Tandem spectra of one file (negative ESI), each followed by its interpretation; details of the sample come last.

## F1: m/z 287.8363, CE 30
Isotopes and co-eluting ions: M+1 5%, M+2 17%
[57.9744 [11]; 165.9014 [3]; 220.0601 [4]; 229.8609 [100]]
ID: Likely inorganic or metal-containing ion. Estimated probability 0.65. Retention time: 1.1 min.

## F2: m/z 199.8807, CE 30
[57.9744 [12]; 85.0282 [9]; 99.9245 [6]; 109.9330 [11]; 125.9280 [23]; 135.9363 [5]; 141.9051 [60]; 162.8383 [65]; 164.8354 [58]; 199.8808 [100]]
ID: Likely inorganic or metal-containing ion. Estimated probability 0.80. Retention time: 1.1 min.

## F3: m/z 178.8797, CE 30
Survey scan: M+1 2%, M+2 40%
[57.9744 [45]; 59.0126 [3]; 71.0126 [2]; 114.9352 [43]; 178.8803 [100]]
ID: Likely inorganic or metal-containing ion. Estimated probability 0.80. Retention time: 1.1 min.

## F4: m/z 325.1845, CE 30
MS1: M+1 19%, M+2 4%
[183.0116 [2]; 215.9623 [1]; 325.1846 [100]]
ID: [M-H]- of C18H30O3S; a weak lead is 4-dodecan-2-ylbenzenesulfonic acid, CCCCCCCCCCC(C)c1ccc(S(=O)(=O)O)cc1 or something close to it. This scan alone may not settle the call. Estimated probability 0.51. Retention time: 1.1 min.
Structure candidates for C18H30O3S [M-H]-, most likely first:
4-dodecan-2-ylbenzenesulfonic acid, CCCCCCCCCCC(C)c1ccc(S(=O)(=O)O)cc1 0.34
4-dodecan-3-ylbenzenesulfonic acid, CCCCCCCCCC(CC)c1ccc(S(=O)(=O)O)cc1 0.09
something else 0.57
Peak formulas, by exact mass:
183.0116 C8H7O3S-
325.1846 precursor

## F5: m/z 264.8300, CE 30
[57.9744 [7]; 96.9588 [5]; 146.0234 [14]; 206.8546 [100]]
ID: Likely inorganic or metal-containing ion. This scan alone may not settle the call. Estimated probability 0.78. Retention time: 1.1 min.

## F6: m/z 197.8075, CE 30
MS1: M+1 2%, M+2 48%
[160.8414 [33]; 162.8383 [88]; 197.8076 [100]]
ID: Likely inorganic or metal-containing ion. This scan alone may not settle the call. Estimated probability 0.78. Retention time: 1.1 min.

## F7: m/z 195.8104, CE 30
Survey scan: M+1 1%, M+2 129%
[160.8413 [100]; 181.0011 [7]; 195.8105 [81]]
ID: Likely inorganic or metal-containing ion. Estimated probability 0.80. Retention time: 1.1 min.

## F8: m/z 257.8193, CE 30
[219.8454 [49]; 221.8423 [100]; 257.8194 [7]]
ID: Likely inorganic or metal-containing ion. Estimated probability 0.80. Retention time: 1.1 min.

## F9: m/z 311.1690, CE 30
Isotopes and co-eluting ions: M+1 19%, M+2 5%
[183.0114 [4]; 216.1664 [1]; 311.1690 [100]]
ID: Ion C17H27O3S-, likely [M-H]- of C17H28O3S; structure open. Class: Benzene and substituted derivatives. This scan alone may not settle the call. Estimated probability 0.93. Retention time: 1.1 min.
Structure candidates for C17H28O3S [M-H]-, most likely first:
4-undecan-2-ylbenzenesulfonic acid, CCCCCCCCCC(C)c1ccc(S(=O)(=O)O)cc1 0.17
something else 0.83
Peak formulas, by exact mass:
183.0114 C8H7O3S-
311.1690 precursor

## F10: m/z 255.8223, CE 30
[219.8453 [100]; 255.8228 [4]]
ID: Likely inorganic or metal-containing ion. This scan alone may not settle the call. Estimated probability 0.78. Retention time: 1.1 min.

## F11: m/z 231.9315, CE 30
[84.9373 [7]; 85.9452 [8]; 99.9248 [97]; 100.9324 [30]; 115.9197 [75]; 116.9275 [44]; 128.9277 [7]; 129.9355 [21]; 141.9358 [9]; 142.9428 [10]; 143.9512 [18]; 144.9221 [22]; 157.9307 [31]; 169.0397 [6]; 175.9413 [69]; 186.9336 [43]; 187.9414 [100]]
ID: Likely inorganic or metal-containing ion. Estimated probability 0.80. Retention time: 1.1 min.

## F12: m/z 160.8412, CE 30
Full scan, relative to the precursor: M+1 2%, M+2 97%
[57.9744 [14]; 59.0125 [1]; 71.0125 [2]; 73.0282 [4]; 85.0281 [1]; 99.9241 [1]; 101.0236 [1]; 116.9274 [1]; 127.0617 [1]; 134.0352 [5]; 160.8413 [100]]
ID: Likely inorganic or metal-containing ion. This scan alone may not settle the call. Estimated probability 0.78. Retention time: 1.1 min.

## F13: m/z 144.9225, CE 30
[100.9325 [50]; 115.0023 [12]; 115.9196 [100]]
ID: Likely inorganic or metal-containing ion. Estimated probability 0.80. The spectrum may be mixed. Retention time: 1.2 min.

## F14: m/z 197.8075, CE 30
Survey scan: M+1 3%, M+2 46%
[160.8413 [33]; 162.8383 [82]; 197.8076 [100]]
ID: Likely inorganic or metal-containing ion. This scan alone may not settle the call. Estimated probability 0.78. Retention time: 1.2 min.

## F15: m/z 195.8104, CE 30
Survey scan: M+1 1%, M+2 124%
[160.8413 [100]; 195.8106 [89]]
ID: Likely inorganic or metal-containing ion. This scan alone may not settle the call. Estimated probability 0.78. Retention time: 1.2 min.

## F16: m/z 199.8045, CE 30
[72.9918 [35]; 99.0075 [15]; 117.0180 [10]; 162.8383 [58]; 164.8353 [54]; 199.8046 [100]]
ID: Likely inorganic or metal-containing ion. This scan alone may not settle the call. Estimated probability 0.78. Retention time: 1.2 min.

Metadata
Organism or sample type: Arabidopsis thaliana
Acquired on: Thermo Q Exactive HF hybrid Orbitrap
Preparation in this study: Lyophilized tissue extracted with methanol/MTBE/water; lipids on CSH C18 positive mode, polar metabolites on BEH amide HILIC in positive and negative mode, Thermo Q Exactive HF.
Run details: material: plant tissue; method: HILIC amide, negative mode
Title: Arabidopsis Nit1 knockout metabolomics
